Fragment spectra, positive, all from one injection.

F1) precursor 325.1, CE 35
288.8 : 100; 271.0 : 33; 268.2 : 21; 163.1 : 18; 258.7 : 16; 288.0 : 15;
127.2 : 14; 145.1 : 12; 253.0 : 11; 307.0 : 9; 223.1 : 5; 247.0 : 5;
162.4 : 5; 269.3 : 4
Best ion formula, uncertain: C12H21O10+. This spectrum alone may not be enough to confirm it. Elutes at 6.5 min.

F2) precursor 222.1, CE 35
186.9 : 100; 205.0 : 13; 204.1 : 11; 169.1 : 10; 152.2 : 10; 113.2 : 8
Best ion formula, uncertain: C7H12NO7+. This spectrum alone may not be enough to confirm it. Elutes at 7.3 min.

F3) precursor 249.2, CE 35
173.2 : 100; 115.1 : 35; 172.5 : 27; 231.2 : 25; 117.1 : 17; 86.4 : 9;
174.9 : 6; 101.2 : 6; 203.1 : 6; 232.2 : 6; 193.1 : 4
Best ion formula, uncertain: C13H29O4+. This spectrum alone may not be enough to confirm it. Elutes at 7.4 min.

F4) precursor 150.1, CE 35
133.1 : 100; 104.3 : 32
Best ion formula, uncertain: C5H12NO2S+. This spectrum alone may not be enough to confirm it. Elutes at 7.5 min.

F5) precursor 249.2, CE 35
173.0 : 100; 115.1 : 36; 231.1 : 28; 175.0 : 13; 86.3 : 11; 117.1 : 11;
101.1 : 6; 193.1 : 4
Best ion formula, uncertain: C13H29O4+. This spectrum alone may not be enough to confirm it. Elutes at 8.1 min.

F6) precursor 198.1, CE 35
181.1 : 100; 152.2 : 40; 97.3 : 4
Best ion formula, uncertain: C9H12NO4+. This spectrum alone may not be enough to confirm it. Elutes at 10.3 min.

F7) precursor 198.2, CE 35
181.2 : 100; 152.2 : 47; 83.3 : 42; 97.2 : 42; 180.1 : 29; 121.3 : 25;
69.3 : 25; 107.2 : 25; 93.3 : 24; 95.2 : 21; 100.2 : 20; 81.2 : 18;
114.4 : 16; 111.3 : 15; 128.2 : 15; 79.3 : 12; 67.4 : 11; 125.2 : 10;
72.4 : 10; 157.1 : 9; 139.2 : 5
Best ion formula, uncertain: C12H24NO+. This spectrum alone may not be enough to confirm it. Elutes at 11.5 min.

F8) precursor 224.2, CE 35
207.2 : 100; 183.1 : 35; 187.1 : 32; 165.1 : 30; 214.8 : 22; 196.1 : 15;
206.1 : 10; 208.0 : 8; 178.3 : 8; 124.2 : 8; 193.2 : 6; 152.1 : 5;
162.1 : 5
Best ion formula, uncertain: C10H26NO4+. This spectrum alone may not be enough to confirm it. Elutes at 11.8 min.

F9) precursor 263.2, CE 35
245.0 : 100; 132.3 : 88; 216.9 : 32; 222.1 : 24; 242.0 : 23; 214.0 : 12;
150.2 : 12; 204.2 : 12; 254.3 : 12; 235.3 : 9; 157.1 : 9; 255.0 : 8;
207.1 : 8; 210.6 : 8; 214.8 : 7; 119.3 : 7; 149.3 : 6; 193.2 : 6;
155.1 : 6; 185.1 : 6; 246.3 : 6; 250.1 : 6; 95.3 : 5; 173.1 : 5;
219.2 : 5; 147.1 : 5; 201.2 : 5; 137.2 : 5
Best ion formula, uncertain: C12H27N2O4+. This spectrum alone may not be enough to confirm it. Elutes at 11.9 min.

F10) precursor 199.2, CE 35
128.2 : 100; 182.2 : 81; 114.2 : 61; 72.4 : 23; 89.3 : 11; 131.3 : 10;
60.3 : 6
Best ion formula, uncertain: C10H23N4+. This spectrum alone may not be enough to confirm it. Elutes at 12.3 min.

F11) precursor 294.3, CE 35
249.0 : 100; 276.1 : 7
Best ion formula, uncertain: C15H36NO4+. This spectrum alone may not be enough to confirm it. Elutes at 12.5 min.

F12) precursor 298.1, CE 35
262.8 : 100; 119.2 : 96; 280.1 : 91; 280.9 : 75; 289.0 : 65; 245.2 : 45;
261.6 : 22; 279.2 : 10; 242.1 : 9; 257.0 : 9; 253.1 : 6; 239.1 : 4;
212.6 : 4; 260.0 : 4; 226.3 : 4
Best ion formula, uncertain: C11H24NO8+. This spectrum alone may not be enough to confirm it. Elutes at 12.7 min.

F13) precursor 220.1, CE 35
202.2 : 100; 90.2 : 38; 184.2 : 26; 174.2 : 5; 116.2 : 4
Best ion formula, uncertain: C9H18NO5+. This spectrum alone may not be enough to confirm it. Elutes at 15.0 min.

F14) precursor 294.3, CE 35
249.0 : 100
Best ion formula, uncertain: C15H36NO4+. This spectrum alone may not be enough to confirm it. Elutes at 15.8 min.

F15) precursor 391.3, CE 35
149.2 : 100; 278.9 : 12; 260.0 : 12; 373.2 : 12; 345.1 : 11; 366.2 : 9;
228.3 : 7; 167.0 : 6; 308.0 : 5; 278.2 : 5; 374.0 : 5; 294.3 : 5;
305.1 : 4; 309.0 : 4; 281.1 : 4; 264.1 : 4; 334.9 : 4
Best ion formula, uncertain: C24H39O4+. This spectrum alone may not be enough to confirm it. Elutes at 16.0 min.

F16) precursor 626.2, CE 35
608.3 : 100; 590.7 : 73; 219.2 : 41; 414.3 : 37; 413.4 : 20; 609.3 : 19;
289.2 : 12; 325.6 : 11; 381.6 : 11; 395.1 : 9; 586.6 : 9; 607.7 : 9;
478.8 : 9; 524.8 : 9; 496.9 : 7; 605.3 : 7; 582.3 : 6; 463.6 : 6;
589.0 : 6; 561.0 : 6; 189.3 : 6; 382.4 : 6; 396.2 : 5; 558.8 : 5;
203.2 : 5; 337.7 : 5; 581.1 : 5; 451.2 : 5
Best ion formula, uncertain: C29H40NO14+. This spectrum alone may not be enough to confirm it. Elutes at 22.9 min.

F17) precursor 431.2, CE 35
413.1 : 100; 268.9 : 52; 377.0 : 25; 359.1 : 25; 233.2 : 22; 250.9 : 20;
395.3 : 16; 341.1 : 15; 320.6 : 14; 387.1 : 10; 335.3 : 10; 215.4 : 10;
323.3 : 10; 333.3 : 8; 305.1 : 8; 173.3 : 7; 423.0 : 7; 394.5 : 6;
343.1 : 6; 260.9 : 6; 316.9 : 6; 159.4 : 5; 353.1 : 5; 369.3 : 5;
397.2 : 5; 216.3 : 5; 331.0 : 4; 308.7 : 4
Best ion formula, uncertain: C21H27N4O6+. This spectrum alone may not be enough to confirm it. Elutes at 23.2 min.

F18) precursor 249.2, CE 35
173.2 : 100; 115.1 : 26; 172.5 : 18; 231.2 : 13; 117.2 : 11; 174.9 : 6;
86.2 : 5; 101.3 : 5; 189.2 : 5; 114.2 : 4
Best ion formula, uncertain: C13H29O4+. This spectrum alone may not be enough to confirm it. Elutes at 32.1 min.

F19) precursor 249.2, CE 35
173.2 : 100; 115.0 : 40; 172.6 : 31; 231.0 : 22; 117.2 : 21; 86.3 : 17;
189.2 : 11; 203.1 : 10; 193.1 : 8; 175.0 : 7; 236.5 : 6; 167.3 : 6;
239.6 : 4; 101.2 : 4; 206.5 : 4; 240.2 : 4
Best ion formula, uncertain: C13H29O4+. This spectrum alone may not be enough to confirm it. Elutes at 32.5 min.

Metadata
Source given for the study: Spinacia oleracea
Acquired on: LTQ-FT (Thermo Fisher Scientific)
This injection: tissue: leaf; organism: Spinacia oleracea; cultivar: Nihon
Study: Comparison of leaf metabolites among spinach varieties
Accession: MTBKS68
